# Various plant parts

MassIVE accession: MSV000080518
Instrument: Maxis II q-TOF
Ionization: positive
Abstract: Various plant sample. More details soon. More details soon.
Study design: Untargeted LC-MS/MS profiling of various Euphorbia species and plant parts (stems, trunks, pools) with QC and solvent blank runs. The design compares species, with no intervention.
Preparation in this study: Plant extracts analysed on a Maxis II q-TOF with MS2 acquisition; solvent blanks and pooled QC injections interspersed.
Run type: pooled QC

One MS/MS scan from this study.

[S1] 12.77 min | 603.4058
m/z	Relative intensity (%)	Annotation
129.0680	8	C10H9+
148.1254	7
149.0947	7	C10H13O+
160.0868	9
197.0179	8	C7H5N2O5+
197.1351	10
221.1300	10
223.1474	7	C17H19+
238.1322	7
239.1502	10	C10H23O6+
277.1602	15	C20H21O+
278.1652	16
285.1895	8
295.1680	79
295.2250	7
313.1780	100
314.1807	15
355.1942	11
What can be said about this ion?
Ion formula probably C34H55N2O7+. This ion alone may not settle the call.
